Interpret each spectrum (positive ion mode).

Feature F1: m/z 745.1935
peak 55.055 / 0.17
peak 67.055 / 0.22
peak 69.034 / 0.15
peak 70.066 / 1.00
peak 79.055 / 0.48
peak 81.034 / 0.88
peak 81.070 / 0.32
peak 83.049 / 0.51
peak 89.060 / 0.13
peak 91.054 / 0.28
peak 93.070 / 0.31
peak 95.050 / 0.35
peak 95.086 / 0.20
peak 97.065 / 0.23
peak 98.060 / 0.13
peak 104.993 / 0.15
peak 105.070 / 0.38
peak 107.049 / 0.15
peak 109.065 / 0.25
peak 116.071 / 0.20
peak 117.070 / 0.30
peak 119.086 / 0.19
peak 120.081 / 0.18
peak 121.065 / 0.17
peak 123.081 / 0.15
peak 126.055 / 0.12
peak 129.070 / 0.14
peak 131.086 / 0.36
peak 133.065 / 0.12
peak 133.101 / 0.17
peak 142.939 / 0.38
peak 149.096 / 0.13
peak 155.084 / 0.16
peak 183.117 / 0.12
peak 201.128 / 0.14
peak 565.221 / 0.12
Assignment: Small ions: 149.096 C10H13O+, 133.101 C10H13+, 131.086 C10H11+, 129.070 C10H9+, 126.055 C6H8NO2+, 123.081 C8H11O+, 121.065 C8H9O+, 120.081 C8H10N+, 119.086 C9H11+, 117.070 C9H9+, 116.071 C5H10NO2+, 109.065 C7H9O+, 107.049 C7H7O+, 105.070 C8H9+, 98.060 C5H8NO+, 97.065 C6H9O+, 95.086 C7H11+, 95.050 C6H7O+, 93.070 C7H9+, 91.054 C7H7+, 89.060 C4H9O2+, 83.049 C5H7O+, 81.070 C6H9+, 81.034 C5H5O+, 79.055 C6H7+, 70.066 C4H8N+, 69.034 C4H5O+, 67.055 C5H7+. Tentative formulas, best first: C30H37N2O20+, score 0.22. Retention time: 3.6 min.

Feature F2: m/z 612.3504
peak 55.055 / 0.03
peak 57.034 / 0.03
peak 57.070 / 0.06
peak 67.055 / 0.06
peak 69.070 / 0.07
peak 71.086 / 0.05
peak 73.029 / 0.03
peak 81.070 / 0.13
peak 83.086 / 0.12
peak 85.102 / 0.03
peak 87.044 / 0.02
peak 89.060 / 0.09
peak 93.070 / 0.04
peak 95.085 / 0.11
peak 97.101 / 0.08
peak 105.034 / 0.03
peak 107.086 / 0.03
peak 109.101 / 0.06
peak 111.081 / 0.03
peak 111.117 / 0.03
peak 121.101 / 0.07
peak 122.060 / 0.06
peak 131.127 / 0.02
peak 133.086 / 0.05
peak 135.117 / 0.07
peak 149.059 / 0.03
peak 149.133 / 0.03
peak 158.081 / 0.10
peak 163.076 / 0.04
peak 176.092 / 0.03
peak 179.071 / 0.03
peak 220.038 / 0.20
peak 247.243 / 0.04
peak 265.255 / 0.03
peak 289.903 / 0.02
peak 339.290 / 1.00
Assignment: Best ion formula, uncertain: C28H55NO11P+. Retention time: 5.2 min.
Peak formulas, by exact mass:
- 339.290: C21H39O3+
- 220.038: C7H11NO5P+
- 158.081: C7H12NO3+
- 135.117: C10H15+
- 133.086: C6H13O3+
- 122.060: C7H8NO+
- 121.101: C9H13+
- 109.101: C8H13+
- 97.101: C7H13+
- 95.085: C7H11+
- 89.060: C4H9O2+
- 83.086: C6H11+
- 81.070: C6H9+
- 71.086: C5H11+
- 69.070: C5H9+
- 67.055: C5H7+
- 57.070: C4H9+

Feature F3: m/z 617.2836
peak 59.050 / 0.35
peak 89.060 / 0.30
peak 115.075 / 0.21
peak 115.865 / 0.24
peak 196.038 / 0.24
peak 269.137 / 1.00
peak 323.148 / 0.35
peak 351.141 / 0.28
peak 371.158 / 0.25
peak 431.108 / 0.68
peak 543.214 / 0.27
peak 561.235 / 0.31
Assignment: Small ions: 115.075 C6H11O2+, 89.060 C4H9O2+, 59.050 C3H7O+. Retention time: 6.5 min.

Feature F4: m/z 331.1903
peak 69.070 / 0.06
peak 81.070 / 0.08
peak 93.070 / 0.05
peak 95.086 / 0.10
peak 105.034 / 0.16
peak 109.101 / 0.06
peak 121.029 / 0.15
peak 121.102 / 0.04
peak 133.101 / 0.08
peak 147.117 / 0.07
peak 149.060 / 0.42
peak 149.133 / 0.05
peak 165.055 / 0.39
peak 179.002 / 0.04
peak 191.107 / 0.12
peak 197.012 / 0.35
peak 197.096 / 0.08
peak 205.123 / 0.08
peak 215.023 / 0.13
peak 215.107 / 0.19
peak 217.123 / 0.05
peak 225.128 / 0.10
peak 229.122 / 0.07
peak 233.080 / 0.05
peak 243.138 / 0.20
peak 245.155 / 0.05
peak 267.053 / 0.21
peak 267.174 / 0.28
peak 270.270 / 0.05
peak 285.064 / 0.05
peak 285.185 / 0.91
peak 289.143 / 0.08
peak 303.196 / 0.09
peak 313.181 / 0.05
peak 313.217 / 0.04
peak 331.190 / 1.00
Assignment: Likely Carnosol, CC(C)c1cc2c(c(O)c1O)C13CCCC(C)(C)C1CC2OC3=O or a close isomer (C20H26O4, [M+H]+). Retention time: 5.0 min.
Peak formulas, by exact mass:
- 331.190: precursor
- 313.181: C20H25O3+ (loss of H2O)
- 303.196: C19H27O3+ (loss of CO)
- 289.143: C17H21O4+ (loss of C3H6)
- 285.185: C19H25O2+ (loss of CH2O2)
- 267.174: C19H23O+ (loss of CH2O2 + H2O)
- 245.155: C16H21O2+ (loss of C4H6O2)
- 243.138: C16H19O2+ (loss of C4H8O2)
- 229.122: C15H17O2+ (loss of C5H10O2)
- 225.128: C16H17O+ (loss of C4H10O3)
- 217.123: C14H17O2+ (loss of C6H10O2)
- 215.107: C14H15O2+ (loss of C6H12O2)
- 205.123: C13H17O2+ (loss of C7H10O2)
- 197.096: C14H13O+ (loss of C6H14O3)
- 191.107: C12H15O2+ (loss of C8H12O2)
- 165.055: C9H9O3+ (loss of C11H18O)
- 149.133: C11H17+ (loss of C9H10O4)
- 149.060: C9H9O2+ (loss of C11H18O2)
- 147.117: C11H15+ (loss of C9H12O4)
- 133.101: C10H13+ (loss of C10H14O4)
- 121.102: C9H13+
- 121.029: C7H5O2+
- 109.101: C8H13+
- 105.034: C7H5O+
- 95.086: C7H11+
- 93.070: C7H9+
- 81.070: C6H9+
- 69.070: C5H9+
Possible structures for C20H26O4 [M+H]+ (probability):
- Carnosol, CC(C)c1cc2c(c(O)c1O)C13CCCC(C)(C)C1CC2OC3=O: 0.48
- CC(C)c1cc(O)c2c(c1O)C1CC3C(C)(C)CCCC23C(=O)O1: 0.13
- none of these: 0.39

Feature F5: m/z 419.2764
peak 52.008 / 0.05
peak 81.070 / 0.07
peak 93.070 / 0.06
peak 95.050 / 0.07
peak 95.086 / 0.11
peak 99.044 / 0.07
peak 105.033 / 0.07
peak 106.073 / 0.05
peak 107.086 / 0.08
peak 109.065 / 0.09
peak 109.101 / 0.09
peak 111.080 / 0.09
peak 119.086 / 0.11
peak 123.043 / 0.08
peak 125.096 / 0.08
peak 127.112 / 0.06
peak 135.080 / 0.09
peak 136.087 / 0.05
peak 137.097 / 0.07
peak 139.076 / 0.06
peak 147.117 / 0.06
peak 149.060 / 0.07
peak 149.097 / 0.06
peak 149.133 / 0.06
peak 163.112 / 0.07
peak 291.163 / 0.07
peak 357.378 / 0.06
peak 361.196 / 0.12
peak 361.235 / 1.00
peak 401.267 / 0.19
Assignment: Likely formula C23H40O5 ([M+Na]+, ion C23H40NaO5+). Retention time: 4.2 min.
Peak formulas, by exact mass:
- 401.267: C23H38NaO4+ (loss of H2O)
- 361.235: C20H34NaO4+ (loss of C3H6O)
- 163.112: C11H15O+
- 149.133: C11H17+
- 149.097: C10H13O+
- 149.060: C9H9O2+
- 147.117: C11H15+
- 139.076: C8H11O2+
- 137.097: C9H13O+
- 135.080: C9H11O+
- 127.112: C8H15O+
- 125.096: C8H13O+
- 123.043: C5H8NaO2+
- 119.086: C9H11+
- 111.080: C7H11O+
- 109.101: C8H13+
- 109.065: C7H9O+
- 107.086: C8H11+
- 105.033: C7H5O+
- 99.044: C5H7O2+
- 95.086: C7H11+
- 95.050: C6H7O+
- 93.070: C7H9+
- 81.070: C6H9+
Possible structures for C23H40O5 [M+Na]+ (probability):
- CC1CCC2C3(C)COC(C)(C)OC3CCC2(C)C12CCC(CO)(CCO)O2: 0.22
- CC(C)C12CCC3C4(C)CCCC(C)(CO)C4C(CO)C3(O)C1OC(C)(C)O2: 0.05
- CC1(C)OCC(C2(C)CCC3C4(C)CCCC(C)(C)C4C(O)C(O)C3(C)O2)O1: 0.05
- none of these: 0.68

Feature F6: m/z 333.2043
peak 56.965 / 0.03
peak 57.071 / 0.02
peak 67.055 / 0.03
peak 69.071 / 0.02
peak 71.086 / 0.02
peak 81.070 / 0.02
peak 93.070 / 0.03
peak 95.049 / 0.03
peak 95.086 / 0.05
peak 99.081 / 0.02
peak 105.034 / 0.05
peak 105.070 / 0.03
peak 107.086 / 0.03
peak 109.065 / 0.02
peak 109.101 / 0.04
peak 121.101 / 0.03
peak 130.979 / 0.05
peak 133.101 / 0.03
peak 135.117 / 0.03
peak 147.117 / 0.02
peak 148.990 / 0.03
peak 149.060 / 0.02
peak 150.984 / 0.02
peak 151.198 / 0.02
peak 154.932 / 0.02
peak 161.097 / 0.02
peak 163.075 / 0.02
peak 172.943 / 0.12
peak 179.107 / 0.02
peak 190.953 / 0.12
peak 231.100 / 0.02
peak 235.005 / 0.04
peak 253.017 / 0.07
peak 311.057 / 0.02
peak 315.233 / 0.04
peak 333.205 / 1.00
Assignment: The ion is C18H30NaO4+. Another ion of the same compound would help confirm this. Retention time: 5.3 min.

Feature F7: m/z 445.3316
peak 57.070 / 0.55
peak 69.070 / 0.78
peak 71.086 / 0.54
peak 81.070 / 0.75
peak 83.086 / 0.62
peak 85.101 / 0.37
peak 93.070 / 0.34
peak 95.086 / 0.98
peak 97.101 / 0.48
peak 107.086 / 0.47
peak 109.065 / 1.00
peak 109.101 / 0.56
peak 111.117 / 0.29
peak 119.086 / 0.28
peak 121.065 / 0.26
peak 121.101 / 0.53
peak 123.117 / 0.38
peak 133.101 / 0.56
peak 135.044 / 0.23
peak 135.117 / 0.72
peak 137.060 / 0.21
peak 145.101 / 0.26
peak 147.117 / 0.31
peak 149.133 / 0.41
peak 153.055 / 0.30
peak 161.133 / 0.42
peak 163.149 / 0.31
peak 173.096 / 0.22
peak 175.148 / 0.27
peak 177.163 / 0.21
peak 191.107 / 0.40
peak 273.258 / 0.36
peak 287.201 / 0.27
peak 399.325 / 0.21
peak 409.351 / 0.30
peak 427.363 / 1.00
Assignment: Likely formula C28H44O4 ([M+H]+, ion C28H45O4+). Retention time: 6.7 min.
Peak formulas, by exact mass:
- 287.201: C19H27O2+ (loss of C9H18O2)
- 273.258: C20H33+ (loss of C8H12O4)
- 191.107: C12H15O2+
- 177.163: C13H21+
- 175.148: C13H19+
- 173.096: C12H13O+
- 163.149: C12H19+
- 161.133: C12H17+
- 153.055: C8H9O3+
- 149.133: C11H17+
- 147.117: C11H15+
- 145.101: C11H13+
- 137.060: C8H9O2+
- 135.117: C10H15+
- 135.044: C8H7O2+
- 133.101: C10H13+
- 123.117: C9H15+
- 121.101: C9H13+
- 121.065: C8H9O+
- 119.086: C9H11+
- 111.117: C8H15+
- 109.101: C8H13+
- 109.065: C7H9O+
- 107.086: C8H11+
- 97.101: C7H13+
- 95.086: C7H11+
- 93.070: C7H9+
- 85.101: C6H13+
- 83.086: C6H11+
- 81.070: C6H9+
- 71.086: C5H11+
- 69.070: C5H9+
- 57.070: C4H9+

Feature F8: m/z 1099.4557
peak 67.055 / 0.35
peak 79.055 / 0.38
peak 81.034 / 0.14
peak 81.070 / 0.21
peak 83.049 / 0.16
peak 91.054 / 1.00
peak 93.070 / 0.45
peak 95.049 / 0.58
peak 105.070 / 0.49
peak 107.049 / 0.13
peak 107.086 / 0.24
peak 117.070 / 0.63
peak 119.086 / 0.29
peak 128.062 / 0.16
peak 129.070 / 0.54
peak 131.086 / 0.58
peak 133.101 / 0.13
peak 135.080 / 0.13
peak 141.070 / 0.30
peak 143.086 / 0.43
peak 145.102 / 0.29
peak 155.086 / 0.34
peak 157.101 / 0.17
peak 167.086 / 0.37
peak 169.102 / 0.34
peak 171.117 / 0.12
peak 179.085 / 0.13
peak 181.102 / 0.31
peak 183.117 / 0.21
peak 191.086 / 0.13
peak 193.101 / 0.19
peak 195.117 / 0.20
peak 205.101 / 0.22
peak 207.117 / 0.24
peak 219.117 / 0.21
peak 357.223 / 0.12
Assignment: Small ions: 171.117 C13H15+, 169.102 C13H13+, 157.101 C12H13+, 155.086 C12H11+, 145.102 C11H13+, 143.086 C11H11+, 141.070 C11H9+, 135.080 C9H11O+, 133.101 C10H13+, 131.086 C10H11+, 129.070 C10H9+, 119.086 C9H11+, 117.070 C9H9+, 107.086 C8H11+, 107.049 C7H7O+, 105.070 C8H9+, 95.049 C6H7O+, 93.070 C7H9+, 91.054 C7H7+, 83.049 C5H7O+, 81.070 C6H9+, 81.034 C5H5O+, 79.055 C6H7+, 67.055 C5H7+. Retention time: 4.9 min.

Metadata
Organism or sample type: Homo sapiens
Instrument: Q Exactive
Sample metadata: method: C18 reverse phase, positive ESI, Q Exactive; material: saliva swab; clinical group: Staphylococcus aureus device infection; extract: methanol-water (4:1); time: day 14; treatment: bacteriophage therapy with antibiotics
Title: Bacteriophage
